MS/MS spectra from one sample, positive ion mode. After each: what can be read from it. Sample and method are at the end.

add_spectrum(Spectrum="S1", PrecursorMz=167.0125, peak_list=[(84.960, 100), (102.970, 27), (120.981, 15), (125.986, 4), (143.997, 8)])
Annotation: Reads as inorganic or metal-containing ion. It comes off at 2.8 min.

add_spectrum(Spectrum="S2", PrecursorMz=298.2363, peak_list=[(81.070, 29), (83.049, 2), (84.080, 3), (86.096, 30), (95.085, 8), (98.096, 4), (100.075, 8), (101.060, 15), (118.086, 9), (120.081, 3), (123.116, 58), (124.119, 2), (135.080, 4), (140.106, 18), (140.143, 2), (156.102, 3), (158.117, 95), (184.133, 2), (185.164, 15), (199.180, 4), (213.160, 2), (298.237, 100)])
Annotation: C17H32NO3+; most likely C17H31NO3 as [M+H]+. No structure assigned. It comes off at 3.0 min.
Peak assignments: 81.070 C6H9+; 86.096 C5H12N+; 95.085 C7H11+; 98.096 C6H12N+; 100.075 C5H10NO+; 101.060 C5H9O2+; 118.086 C5H12NO2+; 123.116 C9H15+; 140.106 C8H14NO+; 158.117 C8H16NO2+; 298.237 C17H32NO3+ (precursor)

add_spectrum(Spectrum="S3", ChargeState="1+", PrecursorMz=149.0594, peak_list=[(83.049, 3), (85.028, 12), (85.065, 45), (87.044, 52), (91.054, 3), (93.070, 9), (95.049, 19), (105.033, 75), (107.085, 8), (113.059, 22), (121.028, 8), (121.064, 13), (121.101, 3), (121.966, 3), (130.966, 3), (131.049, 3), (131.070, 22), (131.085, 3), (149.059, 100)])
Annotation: Best ion formula, uncertain: C9H9O2+. It comes off at 2.7 min.

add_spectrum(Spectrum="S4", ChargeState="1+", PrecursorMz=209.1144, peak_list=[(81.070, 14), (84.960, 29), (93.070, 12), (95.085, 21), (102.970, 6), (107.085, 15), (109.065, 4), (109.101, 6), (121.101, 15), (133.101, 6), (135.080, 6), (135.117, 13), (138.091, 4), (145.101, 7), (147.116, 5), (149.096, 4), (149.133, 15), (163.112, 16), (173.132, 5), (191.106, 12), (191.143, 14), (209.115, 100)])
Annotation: Best ion formula, uncertain: C10H18NaO3+. It comes off at 3.0 min.
Structure candidates for C10H18O3 [M+Na]+, most likely first: 10-oxocapric acid, O=CCCCCCCCCC(=O)O: 0.09; 9-oxo capric acid, CC(=O)CCCCCCCC(=O)O: 0.06; something else: 0.85
Peak assignments: 81.070 C6H9+; 93.070 C7H9+; 95.085 C7H11+; 107.085 C8H11+; 109.065 C7H9O+; 109.101 C8H13+; 121.101 C9H13+ (loss of CH5NaO3); 133.101 C10H13+ (loss of H5NaO3); 135.080 C9H11O+ (loss of CH7NaO2); 135.117 C10H15+ (loss of H3NaO3); 149.096 C10H13O+ (loss of H5NaO2); 209.115 C10H18NaO3+ (precursor)

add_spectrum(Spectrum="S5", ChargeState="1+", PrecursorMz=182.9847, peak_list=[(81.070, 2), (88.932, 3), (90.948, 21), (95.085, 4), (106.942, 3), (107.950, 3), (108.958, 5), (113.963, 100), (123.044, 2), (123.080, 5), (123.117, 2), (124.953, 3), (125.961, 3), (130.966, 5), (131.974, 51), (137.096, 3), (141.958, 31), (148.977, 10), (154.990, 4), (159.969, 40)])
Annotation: Reads as inorganic or metal-containing ion. It comes off at 3.1 min.

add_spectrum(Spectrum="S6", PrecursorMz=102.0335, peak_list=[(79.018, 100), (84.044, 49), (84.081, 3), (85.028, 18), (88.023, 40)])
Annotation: Unassigned. It comes off at 2.4 min.

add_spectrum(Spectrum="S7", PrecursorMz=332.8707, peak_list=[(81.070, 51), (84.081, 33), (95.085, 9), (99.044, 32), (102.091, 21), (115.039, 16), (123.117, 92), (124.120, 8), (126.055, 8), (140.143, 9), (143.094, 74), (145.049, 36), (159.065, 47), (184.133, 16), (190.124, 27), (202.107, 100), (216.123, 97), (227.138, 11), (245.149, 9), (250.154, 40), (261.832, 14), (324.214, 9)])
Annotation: Fragments with one fitting formula: 126.055 C6H8NO2+, 123.117 C9H15+, 115.039 C5H7O3+, 102.091 C5H12NO+, 99.044 C5H7O2+, 95.085 C7H11+, 84.081 C5H10N+, 81.070 C6H9+. Often a marker: 84.081 (lysine or pipecolate immonium); isomers are possible. It comes off at 3.0 min.

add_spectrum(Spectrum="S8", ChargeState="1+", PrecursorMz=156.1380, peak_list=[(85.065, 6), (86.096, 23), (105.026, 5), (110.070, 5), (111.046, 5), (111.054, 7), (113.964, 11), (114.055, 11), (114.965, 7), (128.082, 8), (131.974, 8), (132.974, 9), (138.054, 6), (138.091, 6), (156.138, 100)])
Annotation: C9H18NO+; most likely C9H17NO as [M+H]+. No structure assigned. It comes off at 2.7 min.

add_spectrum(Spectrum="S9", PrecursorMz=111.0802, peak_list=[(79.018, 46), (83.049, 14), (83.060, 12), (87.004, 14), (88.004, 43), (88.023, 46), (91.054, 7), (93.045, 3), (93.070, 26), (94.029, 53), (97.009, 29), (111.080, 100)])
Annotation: C7H11O+; most likely C7H10O as [M+H]+. No structure assigned. It comes off at 2.8 min.

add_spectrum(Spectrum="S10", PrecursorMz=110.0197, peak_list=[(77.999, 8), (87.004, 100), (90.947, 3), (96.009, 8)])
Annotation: Likely magnesium adduct ion: MgC2H4N3O+. This scan alone may not settle the call. It comes off at 2.5 min.

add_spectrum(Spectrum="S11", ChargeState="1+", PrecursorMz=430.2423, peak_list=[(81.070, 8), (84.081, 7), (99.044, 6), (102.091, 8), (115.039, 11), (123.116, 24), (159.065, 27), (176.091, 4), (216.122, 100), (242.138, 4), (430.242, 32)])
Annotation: [M+H]+ of C21H35NO8, probably COC(=O)CCC(=O)OCCN1C(C)(C)CC(OC(=O)CCC(=O)OC)CC1(C)C. Class: Carboxylic acids and derivatives. It comes off at 2.4 min.
Structure candidates for C21H35NO8 [M+H]+, most likely first: COC(=O)CCC(=O)OCCN1C(C)(C)CC(OC(=O)CCC(=O)OC)CC1(C)C: 0.78; something else: 0.22
Peak assignments: 81.070 C6H9+; 84.081 C5H10N+ tetrahydropyridinium (piperidine type); 99.044 C5H7O2+; 102.091 C5H12NO+; 115.039 C5H7O3+ (*C(=O)CCC(=O)OC); 123.116 C9H15+; 159.065 C7H11O4+ (*CCOC(=O)CCC(=O)OC); 176.091 C7H14NO4+; 216.122 C10H18NO4+; 242.138 C12H20NO4+; 430.242 C21H36NO8+ (precursor)

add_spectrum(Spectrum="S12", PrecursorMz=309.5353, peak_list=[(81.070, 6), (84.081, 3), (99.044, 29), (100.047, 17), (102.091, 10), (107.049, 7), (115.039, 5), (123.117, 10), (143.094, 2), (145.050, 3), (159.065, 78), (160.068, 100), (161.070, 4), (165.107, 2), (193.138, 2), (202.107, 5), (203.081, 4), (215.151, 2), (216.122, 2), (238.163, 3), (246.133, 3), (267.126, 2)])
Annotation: Fragments with one fitting formula: 107.049 C7H7O+, 102.091 C5H12NO+, 99.044 C5H7O2+, 81.070 C6H9+. It comes off at 2.8 min.

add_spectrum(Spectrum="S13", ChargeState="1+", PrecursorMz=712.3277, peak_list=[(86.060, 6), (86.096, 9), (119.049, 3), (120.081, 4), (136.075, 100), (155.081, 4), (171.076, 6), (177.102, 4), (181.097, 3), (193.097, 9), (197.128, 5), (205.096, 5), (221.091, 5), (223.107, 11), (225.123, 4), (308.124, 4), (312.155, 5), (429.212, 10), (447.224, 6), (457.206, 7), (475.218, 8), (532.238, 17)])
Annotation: C34H46N7O10+; most likely C34H45N7O10 as [M+H]+. No structure assigned. It comes off at 2.3 min.
Structure candidates for C34H45N7O10 [M+H]+, most likely first: CC(C)CC(NC(=O)C1CCC(=O)N1)C(=O)NC(CO)C(=O)NC(Cc1ccc(O)cc1)C(=O)NCC(=O)NC(Cc1ccc(O)cc1)C(N)=O (in silico): 0.11; CCC(C)C(NC(=O)C1CCC(=O)N1)C(=O)NC(CO)C(=O)NC(Cc1ccc(O)cc1)C(=O)NCC(=O)NC(Cc1ccc(O)cc1)C(N)=O (in silico): 0.03; something else: 0.86
Peak assignments: 86.060 C4H8NO+; 86.096 C5H12N+; 136.075 C8H10NO+; 171.076 C7H11N2O3+; 177.102 C10H13N2O+; 193.097 C10H13N2O2+; 197.128 C10H17N2O2+; 221.091 C11H13N2O3+; 223.107 C11H15N2O3+; 447.224 C22H31N4O6+; 475.218 C23H31N4O7+; 532.238 C25H34N5O8+

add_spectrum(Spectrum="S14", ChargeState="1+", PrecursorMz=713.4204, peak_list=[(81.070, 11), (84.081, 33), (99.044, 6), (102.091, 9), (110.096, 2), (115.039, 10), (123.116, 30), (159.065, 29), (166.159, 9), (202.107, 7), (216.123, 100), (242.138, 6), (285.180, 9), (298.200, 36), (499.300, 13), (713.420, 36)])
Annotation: Best ion formula, uncertain: C36H61N2O12+. It comes off at 2.5 min.
Peak assignments: 81.070 C6H9+; 84.081 C5H10N+; 99.044 C5H7O2+; 102.091 C5H12NO+; 115.039 C5H7O3+; 123.116 C9H15+; 159.065 C7H11O4+; 166.159 C11H20N+; 202.107 C9H16NO4+; 216.123 C10H18NO4+; 242.138 C12H20NO4+; 285.180 C14H25N2O4+; 298.200 C16H28NO4+; 499.300 C25H43N2O8+; 713.420 C36H61N2O12+ (precursor)

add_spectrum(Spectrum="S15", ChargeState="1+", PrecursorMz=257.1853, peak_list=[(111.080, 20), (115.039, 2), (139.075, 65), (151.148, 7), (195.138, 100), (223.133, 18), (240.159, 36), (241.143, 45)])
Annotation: C13H25N2O3+; most likely C13H21NO3 as [M+NH4]+. No structure assigned. It comes off at 2.8 min.
Peak assignments: 111.080 C7H11O+; 139.075 C8H11O2+; 151.148 C11H19+; 195.138 C12H19O2+ (loss of CH6N2O); 240.159 C13H22NO3+ (loss of NH3)

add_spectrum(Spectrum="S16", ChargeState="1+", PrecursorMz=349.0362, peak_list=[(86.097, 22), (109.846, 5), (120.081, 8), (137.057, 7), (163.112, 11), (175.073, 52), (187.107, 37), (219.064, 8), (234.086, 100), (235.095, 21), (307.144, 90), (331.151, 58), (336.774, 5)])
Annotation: The ion is C12H14KN4O4S+. Another ion of the same compound would help confirm this. It comes off at 2.9 min.

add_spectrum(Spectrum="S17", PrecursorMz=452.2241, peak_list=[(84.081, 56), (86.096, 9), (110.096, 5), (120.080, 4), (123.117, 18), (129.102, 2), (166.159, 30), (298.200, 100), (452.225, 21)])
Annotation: [M+Na]+ of C21H35NO8; best candidate, uncertain: COC(=O)CCC(=O)OCCN1C(C)(C)CC(OC(=O)CCC(=O)OC)CC1(C)C. It comes off at 2.4 min.
Structure candidates for C21H35NO8 [M+Na]+, most likely first: COC(=O)CCC(=O)OCCN1C(C)(C)CC(OC(=O)CCC(=O)OC)CC1(C)C: 0.52; something else: 0.48
Peak assignments: 84.081 C5H10N+; 86.096 C5H12N+; 110.096 C7H12N+; 123.117 C9H15+; 166.159 C11H20N+; 298.200 C16H28NO4+; 452.225 C21H35NNaO8+ (precursor)

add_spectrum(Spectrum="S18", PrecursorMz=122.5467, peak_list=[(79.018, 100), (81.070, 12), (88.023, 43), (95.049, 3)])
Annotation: No annotation. It comes off at 2.9 min.

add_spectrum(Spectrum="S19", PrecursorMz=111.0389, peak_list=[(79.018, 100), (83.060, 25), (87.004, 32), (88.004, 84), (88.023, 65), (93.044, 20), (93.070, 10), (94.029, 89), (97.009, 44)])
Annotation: Not annotated. It comes off at 3.1 min.

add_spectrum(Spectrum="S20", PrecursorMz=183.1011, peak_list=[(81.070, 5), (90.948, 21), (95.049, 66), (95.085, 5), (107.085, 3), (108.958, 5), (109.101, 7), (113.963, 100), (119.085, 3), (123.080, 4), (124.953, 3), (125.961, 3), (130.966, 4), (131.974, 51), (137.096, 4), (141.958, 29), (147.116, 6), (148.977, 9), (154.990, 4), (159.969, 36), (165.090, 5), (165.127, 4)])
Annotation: Best ion formula, uncertain: C10H15O3+. May be an in-source fragment. Much of the strong signal is not assigned to this ion. It comes off at 2.4 min.

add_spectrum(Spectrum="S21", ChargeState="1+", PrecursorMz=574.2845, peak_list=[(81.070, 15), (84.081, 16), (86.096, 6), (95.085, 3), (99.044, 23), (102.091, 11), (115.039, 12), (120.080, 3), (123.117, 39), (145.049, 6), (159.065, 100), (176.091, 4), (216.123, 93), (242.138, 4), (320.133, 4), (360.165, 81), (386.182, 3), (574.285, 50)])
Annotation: Best ion formula, uncertain: C27H44NO12+. It comes off at 2.9 min.
Peak assignments: 81.070 C6H9+; 84.081 C5H10N+; 86.096 C5H12N+; 99.044 C5H7O2+; 102.091 C5H12NO+; 115.039 C5H7O3+; 123.117 C9H15+; 145.049 C6H9O4+; 159.065 C7H11O4+; 216.123 C10H18NO4+; 242.138 C12H20NO4+; 360.165 C16H26NO8+; 574.285 C27H44NO12+ (precursor)

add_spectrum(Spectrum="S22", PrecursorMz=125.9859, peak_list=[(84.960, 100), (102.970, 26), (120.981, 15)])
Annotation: Likely calcium adduct ion: CaC3H4NO2+. It comes off at 3.1 min.

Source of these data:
Organism or sample type: Homo sapiens
Mass spectrometer: Q Exactive
Extract: methanol-water (1:1)
Method: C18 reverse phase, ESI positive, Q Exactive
Material: tooth powder
Clinical group: no disease reported
Project: phase2 1000 teeth
